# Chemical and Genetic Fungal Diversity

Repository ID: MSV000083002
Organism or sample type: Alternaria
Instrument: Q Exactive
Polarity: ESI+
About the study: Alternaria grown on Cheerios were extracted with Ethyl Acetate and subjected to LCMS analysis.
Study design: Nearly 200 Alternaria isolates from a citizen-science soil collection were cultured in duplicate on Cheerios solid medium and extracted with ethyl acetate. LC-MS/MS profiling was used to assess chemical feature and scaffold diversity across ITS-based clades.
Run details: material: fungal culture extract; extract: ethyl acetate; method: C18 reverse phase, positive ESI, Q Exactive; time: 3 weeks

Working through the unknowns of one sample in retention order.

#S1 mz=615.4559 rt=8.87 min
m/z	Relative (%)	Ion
615.4565	100	C36H64NaO6+ precursor
337.2339	53	C18H34NaO4+
338.2373	5
335.2188	2	C18H32NaO4+
81.0698	1
95.0853	1
109.1010	1
67.0542	1
69.0698	1
336.2230	1
121.1007	1
Annotation: Ion formula probably C36H64NaO6+. This scan alone may not settle the call. Estimated probability 0.72.

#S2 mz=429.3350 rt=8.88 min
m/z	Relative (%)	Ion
69.0698	100	C5H9+
214.1068	44
429.3352	39	C28H45O3+ precursor
412.2827	33
81.0697	31	C6H9+
411.3243	30	C28H43O2+ loss of H2O
83.0853	29	C6H11+
177.1270	19	C12H17O+
57.0701	16	C4H9+
125.1322	14	C9H17+
95.0853	14	C7H11+
170.1171	13
393.3141	13	C28H41O+ loss of 2 H2O
107.0853	13	C8H11+
269.1894	11	C19H25O+ loss of C9H20O2
182.1172	11
161.1320	11	C12H17+
109.1009	10	C8H13+
287.1998	9	C19H27O2+ loss of C9H18O
159.1165	9	C12H15+
394.2727	8
147.1164	8	C11H15+
Annotation: Ion C28H45O3+, likely [M+H]+ of C28H44O3; structure open. Estimated probability 0.74.
Ranked candidates for C28H44O3 [M+H]+: Ergosterol peroxide, CC(C)C(C)C=CC(C)C1CCC2C1(C)CCC1C23C=CC2(CC(O)CCC12C)OO3 0.09; 3beta,5alpha-dihydroxyergosta-7,22-dien-6-one, CC(C)C(C)C=CC(C)C1CCC2C3=CC(=O)C4(O)CC(O)CCC4(C)C3CCC21C 0.06; none of these 0.85

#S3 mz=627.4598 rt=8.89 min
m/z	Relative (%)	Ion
329.2101	100	C21H29O3+
347.2205	45	C21H31O4+
189.1634	38	C14H21+
109.1010	37	C8H13+
221.1166	30	C13H17O3+
147.1165	26	C11H15+
311.1996	26	C21H27O2+
308.1484	22
119.0853	22	C9H11+
141.0543	21	C7H9O3+
123.0437	21	C7H7O2+
133.1008	17
95.0489	16	C6H7O+
187.1475	16	C14H19+
273.1482	15	C17H21O3+
81.0697	14	C6H9+
107.0853	14	C8H11+
247.1321	13	C15H19O3+
293.1880	12
145.1008	12	C11H13+
95.0853	12	C7H11+
105.0696	12	C8H9+
Annotation: Ion formula probably C39H63O6+. Estimated probability 0.81.

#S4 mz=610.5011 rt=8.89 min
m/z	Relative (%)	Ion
277.2157	100	C18H29O2+
81.0698	72	C6H9+
95.0853	67	C7H11+
109.1009	61	C8H13+
295.2262	60	C18H31O3+
67.0542	59	C5H7+
335.2571	38	C21H35O3+
279.2313	36	C18H31O2+
93.0697	34	C7H9+
121.1008	34
333.2030	31
135.1167	25	C10H15+
119.0855	24	C9H11+
107.0853	24	C8H11+
123.1167	24	C9H15+
69.0699	21	C5H9+
161.1321	20	C12H17+
173.1164	19	C9H17O3+
99.0805	19	C6H11O+
133.1011	18
147.1163	18	C11H15+
97.1011	17	C7H13+
Annotation: Ion formula probably C36H68NO6+. This spectrum alone may not be enough to confirm it. Estimated probability 0.59.

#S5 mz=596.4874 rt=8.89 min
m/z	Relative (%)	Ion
396.3825	100	C25H50NO2+
596.4870	59	C35H66NO6+ precursor
123.1166	42	C9H15+
339.3248	42	C22H43O2+
102.0912	35	C5H12NO+
81.0698	17	C6H9+
397.3857	14
95.0854	6	C7H11+
84.0806	6	C5H10N+
340.3282	5
62.0602	5	C2H8NO+
422.3981	5	C27H52NO2+ loss of C8H14O4
67.0542	4	C5H7+
57.0701	4	C4H9+
69.0698	4
87.0440	3
109.1011	3
83.0853	2
128.1067	2
124.1199	2
356.3512	2
71.0855	2
Annotation: Ion C35H66NO6+, likely [M+H]+ of C35H65NO6; structure open. Class: Fatty Acyls. Estimated probability 0.79.
Ranked candidates for C35H65NO6 [M+H]+: CCCCCCCCCCCCCCCCCCCC(=O)OCCN1C(C)(C)CC(OC(=O)CCC(=O)O)CC1(C)C (in silico) 0.15; none of these 0.85

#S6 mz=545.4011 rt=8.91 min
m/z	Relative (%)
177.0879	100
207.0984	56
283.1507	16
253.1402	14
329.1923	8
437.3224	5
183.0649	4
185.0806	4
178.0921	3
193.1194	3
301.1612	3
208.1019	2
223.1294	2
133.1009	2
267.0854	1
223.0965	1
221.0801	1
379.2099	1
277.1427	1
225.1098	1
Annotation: Formula candidates: C28H58NaO8+ (87% of fragment height). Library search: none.

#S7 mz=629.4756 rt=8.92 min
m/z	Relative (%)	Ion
335.2571	100	C21H35O3+
81.0697	37	C6H9+
95.0854	31	C7H11+
67.0542	30	C5H7+
93.0697	24	C7H9+
109.1010	20	C8H13+
69.0698	16	C5H9+
121.1011	15
337.2723	15	C21H37O3+
107.0854	14	C8H11+
119.0852	12	C9H11+
147.1165	12	C11H15+
79.0540	11	C6H7+
336.2605	11
135.1166	11	C10H15+
133.1010	11
123.1167	10	C9H15+
105.0697	9	C8H9+
83.0854	9	C6H11+
209.0803	9	C11H13O4+
161.1324	8	C12H17+
329.0959	7
Annotation: Ion formula probably C39H65O6+.

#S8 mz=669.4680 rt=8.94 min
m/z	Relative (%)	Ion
669.4673	100	C39H66NaO7+ precursor
333.2027	22	C18H30NaO4+
335.2193	8	C18H32NaO4+
337.2737	5	C21H37O3+
81.0698	4	C6H9+
370.2057	4
95.0854	4	C7H11+
369.2017	3	C21H30NaO4+
67.0542	3	C5H7+
60.0445	3
69.0699	2	C5H9+
389.2284	2	C21H34NaO5+
317.2081	2	C18H30NaO3+
334.2068	2
229.1557	2	C14H22NaO+
315.1929	2	C18H28NaO3+
83.0853	2	C6H11+
109.1010	2	C8H13+
335.2576	2	C21H35O3+
311.2932	2	C20H39O2+
93.0698	2	C7H9+
650.6340	1
Annotation: Ion formula probably C39H66NaO7+.

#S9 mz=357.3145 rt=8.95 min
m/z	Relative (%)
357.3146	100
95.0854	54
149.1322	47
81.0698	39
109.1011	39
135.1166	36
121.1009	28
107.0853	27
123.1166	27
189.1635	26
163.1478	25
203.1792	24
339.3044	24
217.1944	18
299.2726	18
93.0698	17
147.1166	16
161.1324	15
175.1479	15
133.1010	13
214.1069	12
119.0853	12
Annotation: Neutral losses: H2O to 339.3044. By mass alone: 163.1478 C12H19+, 161.1324 C12H17+, 149.1322 C11H17+, 147.1166 C11H15+, 135.1166 C10H15+, 123.1166 C9H15+, 119.0853 C9H11+, 109.1011 C8H13+, 107.0853 C8H11+, 95.0854 C7H11+, 93.0698 C7H9+, 81.0698 C6H9+. No formula scored well. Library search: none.

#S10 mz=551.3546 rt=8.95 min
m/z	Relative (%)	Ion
551.3550	100	C29H52NaO8+ precursor
57.0701	13	C4H9+
185.0804	12	C9H13O4+
71.0854	12	C5H11+
95.0853	10	C7H11+
85.1011	7	C6H13+
81.0697	6	C6H9+
83.0854	5	C6H11+
109.1011	5	C8H13+
69.0698	4	C5H9+
139.0752	4	C8H11O2+
167.0697	4	C9H11O3+
170.1535	4
184.1694	3
67.0543	3	C5H7+
87.0439	3	C4H7O2+
97.1010	3	C7H13+
123.1166	3	C9H15+
491.3332	3	C27H48NaO6+ loss of C2H4O2
239.2361	3	C16H31O+
89.0594	2
495.2947	2
Annotation: Ion C29H52NaO8+, likely [M+Na]+ of C29H52O8; structure open. This scan alone may not settle the call. Estimated probability 0.88.
Ranked candidates for C29H52O8 [M+Na]+: CCCCCCC(C)(C)c1ccc(OCCOCCOCCOCCOCCOCCOCCO)cc1 0.13; none of these 0.87

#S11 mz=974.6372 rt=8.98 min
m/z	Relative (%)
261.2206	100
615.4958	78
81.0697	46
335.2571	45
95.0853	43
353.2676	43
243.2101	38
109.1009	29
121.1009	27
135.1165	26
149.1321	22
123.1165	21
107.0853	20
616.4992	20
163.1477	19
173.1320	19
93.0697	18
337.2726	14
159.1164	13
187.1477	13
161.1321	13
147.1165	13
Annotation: By mass alone: 173.1320 C13H17+, 163.1477 C12H19+, 161.1321 C12H17+, 159.1164 C12H15+, 149.1321 C11H17+, 147.1165 C11H15+, 135.1165 C10H15+, 123.1165 C9H15+, 109.1009 C8H13+, 107.0853 C8H11+, 95.0853 C7H11+, 93.0697 C7H9+, 81.0697 C6H9+. No formula scored well. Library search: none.

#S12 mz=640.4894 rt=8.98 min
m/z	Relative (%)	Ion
640.4890	100	C38H67NNaO5+ precursor
335.2184	40	C18H32NaO4+
317.2081	5	C18H30NaO3+
336.2222	4
306.2784	2	C20H36NO+
328.2615	1
89.0593	1
344.2544	1
318.2108	1
69.0697	1
396.3824	1
95.0852	1
Annotation: Ion formula probably C38H67NNaO5+. Estimated probability 0.57.

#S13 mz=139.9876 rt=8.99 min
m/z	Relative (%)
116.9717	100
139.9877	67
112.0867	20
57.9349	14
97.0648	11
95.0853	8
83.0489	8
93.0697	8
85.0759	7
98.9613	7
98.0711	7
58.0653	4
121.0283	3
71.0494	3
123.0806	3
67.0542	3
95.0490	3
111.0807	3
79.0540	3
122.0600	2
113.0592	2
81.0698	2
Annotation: No formula scored well. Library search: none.

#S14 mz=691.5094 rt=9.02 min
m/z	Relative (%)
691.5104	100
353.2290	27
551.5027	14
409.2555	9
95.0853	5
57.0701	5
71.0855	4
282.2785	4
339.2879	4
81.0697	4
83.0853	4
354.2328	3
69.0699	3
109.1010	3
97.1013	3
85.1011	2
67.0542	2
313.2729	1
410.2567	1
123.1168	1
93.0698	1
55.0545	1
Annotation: By mass alone: 109.1010 C8H13+, 97.1013 C7H13+, 95.0853 C7H11+, 85.1011 C6H13+, 83.0853 C6H11+, 81.0697 C6H9+, 71.0855 C5H11+, 69.0699 C5H9+, 67.0542 C5H7+, 57.0701 C4H9+. Formula candidates: C39H72NaO8+ (92% of fragment height). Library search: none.

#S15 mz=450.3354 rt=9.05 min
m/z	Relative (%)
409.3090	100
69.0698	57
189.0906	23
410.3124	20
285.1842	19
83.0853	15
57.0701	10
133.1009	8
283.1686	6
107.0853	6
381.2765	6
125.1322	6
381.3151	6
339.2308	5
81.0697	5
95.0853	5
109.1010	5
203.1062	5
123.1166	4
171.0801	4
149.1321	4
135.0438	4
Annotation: Formula candidates: C30H44NO2+ (90% of fragment height). If C30H44NO2+: peaks explained: 409.3090 C28H41O2+, 381.3151 C27H41O+, 339.2308 C23H31O2+, 285.1842 C19H25O2+, 283.1686 C19H23O2+, 203.1062 C13H15O2+, 189.0906 C12H13O2+, 125.1322 C9H17+, 123.1166 C9H15+, 109.1010 C8H13+, 107.0853 C8H11+, 95.0853 C7H11+, 83.0853 C6H11+, 81.0697 C6H9+, 69.0698 C5H9+, 57.0701 C4H9+. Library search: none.

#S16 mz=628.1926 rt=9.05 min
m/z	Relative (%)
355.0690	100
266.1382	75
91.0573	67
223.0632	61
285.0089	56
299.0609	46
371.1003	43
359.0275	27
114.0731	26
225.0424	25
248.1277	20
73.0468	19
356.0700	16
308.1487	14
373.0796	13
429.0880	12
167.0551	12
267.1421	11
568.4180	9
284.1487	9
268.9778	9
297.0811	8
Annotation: Likely siloxane background ion. Estimated probability 0.95.

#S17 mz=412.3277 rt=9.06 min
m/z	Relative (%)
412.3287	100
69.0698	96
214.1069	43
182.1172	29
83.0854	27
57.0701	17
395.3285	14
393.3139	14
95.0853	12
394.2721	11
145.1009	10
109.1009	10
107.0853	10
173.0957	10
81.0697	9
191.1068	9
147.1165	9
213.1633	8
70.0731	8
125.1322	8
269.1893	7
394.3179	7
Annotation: Ion formula probably C28H43O2+. What was isolated is the M+1 isotope of that ion. Estimated probability 0.63.

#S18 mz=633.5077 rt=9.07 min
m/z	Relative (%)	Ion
261.2207	100	C18H29O+
95.0854	79	C7H11+
81.0697	70	C6H9+
121.1008	55
109.1010	55	C8H13+
67.0543	54	C5H7+
93.0697	45	C7H9+
107.0853	43	C8H11+
135.1167	40	C10H15+
243.2104	37	C18H27+
149.1324	37	C11H17+
123.1165	33	C9H15+
69.0698	33	C5H9+
133.1010	27
163.1475	27	C12H19+
83.0855	27	C6H11+
147.1163	26	C11H15+
161.1320	26	C12H17+
615.4969	25	C39H67O5+ loss of H2O
79.0541	25	C6H7+
173.1320	23	C13H17+
71.0855	23	C5H11+
Annotation: Ion formula probably C39H69O6+.

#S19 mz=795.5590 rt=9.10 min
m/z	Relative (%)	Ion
184.0730	100
337.2731	53
81.0697	50	C6H9+
95.0854	44	C7H11+
67.0542	36	C5H7+
335.2575	34
109.1010	31	C8H13+
261.2211	29	C18H29O+
86.0963	28	C5H12N+
146.9814	22	C2H5NaO4P+
121.1010	20
93.0697	19	C7H9+
615.4960	19
613.4767	18
135.1165	17	C10H15+
123.1165	17	C9H15+
107.0853	17	C8H11+
69.0699	17	C5H9+
83.0854	16	C6H11+
149.1322	14	C11H17+
133.1009	12
161.1321	12	C12H17+
Annotation: Ion formula probably C42H81N2NaO8P+. This ion alone may not settle the call. Estimated probability 0.80.

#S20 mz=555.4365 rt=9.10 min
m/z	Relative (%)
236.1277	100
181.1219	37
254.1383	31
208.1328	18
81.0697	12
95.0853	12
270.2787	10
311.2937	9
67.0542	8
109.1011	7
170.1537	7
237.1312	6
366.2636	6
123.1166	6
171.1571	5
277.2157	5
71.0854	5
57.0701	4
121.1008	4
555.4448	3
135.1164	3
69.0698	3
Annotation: Ion formula probably C34H60NaO4+. This ion alone may not settle the call. Much of the strong signal is not assigned to this ion.

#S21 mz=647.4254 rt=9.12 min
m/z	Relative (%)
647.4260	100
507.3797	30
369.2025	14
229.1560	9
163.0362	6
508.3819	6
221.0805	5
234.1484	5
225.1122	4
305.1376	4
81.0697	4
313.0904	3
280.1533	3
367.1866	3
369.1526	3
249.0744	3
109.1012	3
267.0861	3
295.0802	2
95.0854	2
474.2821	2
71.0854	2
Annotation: By mass alone: 109.1012 C8H13+, 95.0854 C7H11+, 81.0697 C6H9+, 71.0854 C5H11+. No formula scored well. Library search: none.

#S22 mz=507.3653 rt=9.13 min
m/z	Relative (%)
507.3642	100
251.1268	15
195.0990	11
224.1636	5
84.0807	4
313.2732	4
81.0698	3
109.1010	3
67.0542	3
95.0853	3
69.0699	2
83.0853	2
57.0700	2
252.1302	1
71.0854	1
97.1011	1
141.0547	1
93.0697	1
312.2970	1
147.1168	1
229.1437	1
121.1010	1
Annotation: By mass alone: 141.0547 C7H9O3+, 109.1010 C8H13+, 97.1011 C7H13+, 95.0853 C7H11+, 93.0697 C7H9+, 84.0807 C5H10N+, 83.0853 C6H11+, 81.0698 C6H9+, 71.0854 C5H11+, 69.0699 C5H9+, 67.0542 C5H7+, 57.0700 C4H9+. Possible markers: 84.0807 (lysine or pipecolate immonium). No formula scored well. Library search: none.
